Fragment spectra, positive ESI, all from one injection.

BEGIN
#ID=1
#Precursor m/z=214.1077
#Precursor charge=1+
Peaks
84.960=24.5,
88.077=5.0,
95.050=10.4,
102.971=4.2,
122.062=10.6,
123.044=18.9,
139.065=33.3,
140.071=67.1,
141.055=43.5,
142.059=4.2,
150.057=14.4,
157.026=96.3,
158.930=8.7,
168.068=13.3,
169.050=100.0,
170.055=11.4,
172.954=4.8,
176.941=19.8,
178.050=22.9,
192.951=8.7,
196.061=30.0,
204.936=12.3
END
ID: The ion is C10H16NO4+. Some main peaks are unassigned, so the spectrum may be mixed. RT = 1.5 min

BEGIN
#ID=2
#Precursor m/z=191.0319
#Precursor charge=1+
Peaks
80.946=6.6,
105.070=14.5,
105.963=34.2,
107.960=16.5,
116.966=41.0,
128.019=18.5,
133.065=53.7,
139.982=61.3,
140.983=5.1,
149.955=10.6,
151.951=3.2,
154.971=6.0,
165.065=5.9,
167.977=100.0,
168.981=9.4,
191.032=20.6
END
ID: The ion is C8H8NaO4+. This ion alone may not settle the call. Some main peaks are unassigned, so the spectrum may be mixed. RT = 1.5 min

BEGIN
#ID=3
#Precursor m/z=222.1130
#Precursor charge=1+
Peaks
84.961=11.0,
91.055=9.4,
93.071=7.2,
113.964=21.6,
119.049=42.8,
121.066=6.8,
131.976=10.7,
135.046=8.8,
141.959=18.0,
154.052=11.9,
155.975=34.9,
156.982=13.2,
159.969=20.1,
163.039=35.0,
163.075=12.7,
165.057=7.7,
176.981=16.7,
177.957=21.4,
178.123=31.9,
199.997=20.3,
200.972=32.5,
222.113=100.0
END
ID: The ion is C12H16NO3+. RT = 1.5 min

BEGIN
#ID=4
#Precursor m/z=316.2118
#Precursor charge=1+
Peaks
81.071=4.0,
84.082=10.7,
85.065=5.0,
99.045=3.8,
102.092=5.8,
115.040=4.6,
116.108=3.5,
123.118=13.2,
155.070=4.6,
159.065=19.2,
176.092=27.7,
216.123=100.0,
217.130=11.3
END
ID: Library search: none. Candidate ion formulas, none certain: C16H30NO5+ (score 0.83, explains 74%). If right, neutral C16H29NO5, [M+H]+. Assuming C16H30NO5+: peaks explained: 216.123 C10H18NO4+, 176.092 C7H14NO4+, 159.065 C7H11O4+, 155.070 C8H11O3+, 102.092 C5H12NO+, 85.065 C5H9O+, 84.082 C5H10N+, 81.071 C6H9+. RT = 1.5 min

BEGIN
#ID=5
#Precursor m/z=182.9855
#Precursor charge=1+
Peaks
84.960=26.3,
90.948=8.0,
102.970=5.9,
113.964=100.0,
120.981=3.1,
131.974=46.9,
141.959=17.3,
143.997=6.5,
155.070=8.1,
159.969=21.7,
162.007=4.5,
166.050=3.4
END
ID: Likely inorganic or metal-containing ion. (p = 0.80). RT = 1.5 min

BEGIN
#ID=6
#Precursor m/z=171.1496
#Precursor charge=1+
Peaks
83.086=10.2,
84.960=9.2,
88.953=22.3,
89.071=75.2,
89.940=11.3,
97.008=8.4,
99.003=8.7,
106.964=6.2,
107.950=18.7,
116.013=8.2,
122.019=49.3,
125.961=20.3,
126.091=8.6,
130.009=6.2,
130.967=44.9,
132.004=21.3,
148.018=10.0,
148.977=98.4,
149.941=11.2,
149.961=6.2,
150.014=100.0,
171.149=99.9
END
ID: Tentative composition C9H19N2O+. May be an in-source fragment. Some main peaks are unassigned, so the spectrum may be mixed. RT = 1.5 min

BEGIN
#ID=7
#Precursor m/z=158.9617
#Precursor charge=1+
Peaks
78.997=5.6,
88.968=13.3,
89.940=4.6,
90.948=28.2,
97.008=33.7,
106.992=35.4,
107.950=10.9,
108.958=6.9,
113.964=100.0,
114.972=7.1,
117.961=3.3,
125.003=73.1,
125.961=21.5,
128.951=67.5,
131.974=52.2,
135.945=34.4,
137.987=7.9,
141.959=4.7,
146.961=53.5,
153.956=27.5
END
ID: Likely inorganic or metal-containing ion. (p = 0.80). RT = 1.5 min

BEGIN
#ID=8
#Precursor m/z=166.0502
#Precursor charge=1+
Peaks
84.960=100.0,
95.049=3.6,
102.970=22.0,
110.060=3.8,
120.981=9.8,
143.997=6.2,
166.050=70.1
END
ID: Likely calcium adduct ion: CaC2H12N3O3+. (p = 0.59). RT = 1.5 min

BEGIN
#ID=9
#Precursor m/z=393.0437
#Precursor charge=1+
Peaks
135.044=3.4,
145.030=5.2,
149.023=8.8 <C8H5O3+>,
150.027=4.7,
163.039=57.0 <C9H7O3+>,
164.042=6.0,
185.021=15.2 <C9H6NaO3+>,
231.011=100.0 <C6H8NaO8+ loss of C9H6O3>,
232.015=7.5,
393.044=5.6 <C15H14NaO11+ (precursor)>
END
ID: [M+Na]+ of C15H14O11; best candidate, uncertain: 2-O-Caffeoylhydroxycitric acid, O=C(O)CC(O)(C(=O)O)C(OC(=O)C=Cc1ccc(O)c(O)c1)C(=O)O. (p = 0.59). RT = 1.5 min.
Chance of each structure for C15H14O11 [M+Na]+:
- 0.59 2-O-Caffeoylhydroxycitric acid, O=C(O)CC(O)(C(=O)O)C(OC(=O)C=Cc1ccc(O)c(O)c1)C(=O)O
- 0.41 something else

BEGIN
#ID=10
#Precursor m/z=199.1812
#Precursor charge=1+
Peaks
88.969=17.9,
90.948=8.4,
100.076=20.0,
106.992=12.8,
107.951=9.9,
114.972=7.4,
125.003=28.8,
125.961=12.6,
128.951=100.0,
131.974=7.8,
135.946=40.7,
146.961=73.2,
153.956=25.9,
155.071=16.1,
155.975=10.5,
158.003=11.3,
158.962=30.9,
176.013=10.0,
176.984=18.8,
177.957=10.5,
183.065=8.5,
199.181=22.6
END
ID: Tentative composition C11H23N2O+. This spectrum alone may not be enough to confirm it. Some main peaks are unassigned, so the spectrum may be mixed. RT = 1.5 min

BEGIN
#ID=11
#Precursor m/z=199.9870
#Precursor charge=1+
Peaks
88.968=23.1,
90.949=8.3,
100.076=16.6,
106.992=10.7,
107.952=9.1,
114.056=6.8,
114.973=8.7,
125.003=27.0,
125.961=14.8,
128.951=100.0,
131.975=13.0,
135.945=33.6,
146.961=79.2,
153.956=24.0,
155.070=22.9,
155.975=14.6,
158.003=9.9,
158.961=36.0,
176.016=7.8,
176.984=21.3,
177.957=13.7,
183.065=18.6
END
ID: Likely inorganic or metal-containing ion. (p = 0.80). RT = 1.5 min

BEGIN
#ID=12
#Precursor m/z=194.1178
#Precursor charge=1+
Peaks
107.049=3.8 <C7H7O+ loss of C4H9NO>,
113.964=3.1,
122.060=1.7,
123.044=1.7,
131.974=1.7,
135.044=54.8 <C8H7O2+ loss of C3H9N>,
136.048=5.3,
139.063=1.9,
140.071=3.0 <C7H10NO2+ loss of C4H6>,
148.087=2.1,
150.055=7.9 <C8H8NO2+ loss of C3H8>,
166.050=4.3,
178.050=10.1,
194.118=100.0 <C11H16NO2+ (precursor)>
END
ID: C11H16NO2+; most likely C11H15NO2 as [M+H]+. No structure assigned. (p = 0.73). RT = 1.6 min

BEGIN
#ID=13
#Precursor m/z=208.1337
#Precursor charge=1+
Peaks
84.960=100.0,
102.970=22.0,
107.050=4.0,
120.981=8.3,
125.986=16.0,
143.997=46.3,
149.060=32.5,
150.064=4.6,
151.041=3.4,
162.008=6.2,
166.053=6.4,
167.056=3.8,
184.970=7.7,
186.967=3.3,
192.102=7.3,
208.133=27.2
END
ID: Tentative composition C12H18NO2+. Some main peaks are unassigned, so the spectrum may be mixed. RT = 1.6 min

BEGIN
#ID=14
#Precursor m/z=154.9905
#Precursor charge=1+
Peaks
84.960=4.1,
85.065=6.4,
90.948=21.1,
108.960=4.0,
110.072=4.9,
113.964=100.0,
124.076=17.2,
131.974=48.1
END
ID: Likely inorganic or metal-containing ion. (p = 0.80). RT = 1.6 min

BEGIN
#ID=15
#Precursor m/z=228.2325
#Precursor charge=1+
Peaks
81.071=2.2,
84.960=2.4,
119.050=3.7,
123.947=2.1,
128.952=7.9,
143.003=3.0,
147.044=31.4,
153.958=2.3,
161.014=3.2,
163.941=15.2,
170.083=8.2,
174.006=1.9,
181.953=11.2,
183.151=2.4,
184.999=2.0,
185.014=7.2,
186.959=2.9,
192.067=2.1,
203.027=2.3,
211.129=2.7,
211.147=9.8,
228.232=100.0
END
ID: Tentative composition C14H30NO+. A better scan would help confirm this. RT = 1.6 min

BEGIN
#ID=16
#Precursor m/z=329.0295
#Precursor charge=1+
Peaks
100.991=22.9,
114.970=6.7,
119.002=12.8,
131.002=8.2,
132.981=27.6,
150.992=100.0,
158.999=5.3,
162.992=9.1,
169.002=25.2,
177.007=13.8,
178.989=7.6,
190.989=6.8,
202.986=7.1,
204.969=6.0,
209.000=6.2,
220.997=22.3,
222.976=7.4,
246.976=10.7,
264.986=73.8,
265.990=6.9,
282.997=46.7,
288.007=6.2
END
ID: Likely calcium adduct ion: CaC10H13N2O8+. (p = 0.66). RT = 1.6 min

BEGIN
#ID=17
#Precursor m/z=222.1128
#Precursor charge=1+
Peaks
91.054=7.5 <C7H7+ loss of C5H9NO3>,
93.070=4.6 <C7H9+ loss of C5H7NO3>,
113.964=6.5,
119.049=24.3 <C8H7O+ loss of C4H9NO2>,
130.065=11.0 <C9H8N+ loss of C3H8O3>,
135.044=10.5 <C8H7O2+ loss of C4H9NO>,
141.959=6.1,
145.029=5.8 <C9H5O2+ loss of C3H11NO>,
155.975=10.2,
156.983=4.6,
159.969=7.6,
163.039=100.0 <C9H7O3+ loss of C3H9N>,
163.075=4.7 <C10H11O2+ loss of C2H5NO>,
164.042=14.5,
165.055=7.2 <C9H9O3+ loss of C3H7N>,
176.071=19.0 <C10H10NO2+ loss of C2H6O>,
176.983=5.0,
177.956=6.6,
178.123=23.7 <C11H16NO+ loss of CO2>,
181.050=8.0,
200.973=6.4,
222.113=52.8 <C12H16NO3+ (precursor)>
END
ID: C12H16NO3+; most likely C12H15NO3 as [M+H]+. No structure assigned. (p = 0.83). RT = 1.6 min.
Chance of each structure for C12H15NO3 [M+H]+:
- 0.35 3-(3,4-dihydroxyphenyl)-N-propylprop-2-enamide, CCCNC(=O)C=Cc1ccc(O)c(O)c1
- 0.10 3-(3,4-dihydroxyphenyl)-N-propan-2-ylprop-2-enamide, CC(C)NC(=O)C=Cc1ccc(O)c(O)c1
- 0.55 something else

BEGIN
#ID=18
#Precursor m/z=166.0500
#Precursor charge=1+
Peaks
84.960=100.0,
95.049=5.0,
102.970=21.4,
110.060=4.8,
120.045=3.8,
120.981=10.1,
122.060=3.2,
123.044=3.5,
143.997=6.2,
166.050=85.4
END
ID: Likely calcium adduct ion: CaC2H12N3O3+. (p = 0.59). RT = 1.6 min

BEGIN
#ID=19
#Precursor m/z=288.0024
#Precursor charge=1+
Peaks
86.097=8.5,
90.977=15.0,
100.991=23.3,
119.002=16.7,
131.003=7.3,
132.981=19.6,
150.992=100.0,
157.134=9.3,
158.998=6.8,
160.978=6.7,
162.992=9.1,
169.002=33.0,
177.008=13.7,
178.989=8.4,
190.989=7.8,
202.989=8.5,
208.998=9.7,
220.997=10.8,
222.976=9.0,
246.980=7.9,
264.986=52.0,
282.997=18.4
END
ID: Likely calcium adduct ion: CaC9H9N2O5Na+. (p = 0.73). RT = 1.7 min

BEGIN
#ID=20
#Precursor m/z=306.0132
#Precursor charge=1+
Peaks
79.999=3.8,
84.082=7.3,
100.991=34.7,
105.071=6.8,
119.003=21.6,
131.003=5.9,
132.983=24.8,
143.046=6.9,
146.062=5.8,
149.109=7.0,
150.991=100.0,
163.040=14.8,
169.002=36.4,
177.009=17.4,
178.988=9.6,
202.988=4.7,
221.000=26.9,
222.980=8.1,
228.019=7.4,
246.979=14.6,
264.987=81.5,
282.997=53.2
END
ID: Likely iron adduct ion: FeC6H15N2O7Na+. (p = 0.83). RT = 1.7 min

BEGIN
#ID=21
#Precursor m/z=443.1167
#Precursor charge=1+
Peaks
96.019=8.0,
113.022=7.5,
127.038=9.4,
157.049=7.5 <C7H9O4+>,
161.021=36.5 <C7H6NaO3+>,
163.041=17.2,
169.049=8.9 <C8H9O4+>,
177.018=5.5 <C9H5O4+>,
185.044=10.0 <C8H9O5+>,
186.051=29.8,
193.047=44.1 <C8H10NaO4+>,
201.040=21.7 <C8H9O6+>,
241.979=6.1,
243.050=6.4 <C10H11O7+>,
259.988=6.0,
274.070=7.7 <C11H14O8+•>,
281.069=7.2,
324.085=8.6 <C15H16O8+•>,
355.105=5.6,
412.106=25.0,
413.107=8.4,
443.116=100.0 <C17H24NaO12+ (precursor)>
END
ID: C17H24NaO12+; most likely C17H24O12 as [M+Na]+. No structure assigned. (p = 0.77). RT = 1.7 min

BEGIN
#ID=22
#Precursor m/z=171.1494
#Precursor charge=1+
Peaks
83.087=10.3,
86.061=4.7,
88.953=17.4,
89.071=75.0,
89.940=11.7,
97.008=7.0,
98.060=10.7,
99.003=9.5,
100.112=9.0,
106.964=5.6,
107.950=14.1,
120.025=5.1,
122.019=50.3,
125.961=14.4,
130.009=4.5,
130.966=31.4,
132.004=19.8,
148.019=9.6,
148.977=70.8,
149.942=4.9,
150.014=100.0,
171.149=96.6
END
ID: Tentative composition C9H19N2O+. This spectrum alone may not be enough to confirm it. Some main peaks are unassigned, so the spectrum may be mixed. RT = 1.7 min

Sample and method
Organism or sample type: Zea mays with Bacillus subtilis
MS platform: Q-Exactive
Preparation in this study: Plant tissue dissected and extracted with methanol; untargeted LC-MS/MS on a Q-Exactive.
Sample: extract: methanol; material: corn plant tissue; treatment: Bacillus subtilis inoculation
Dataset: Corn-Bacillus Interaction V
Keywords: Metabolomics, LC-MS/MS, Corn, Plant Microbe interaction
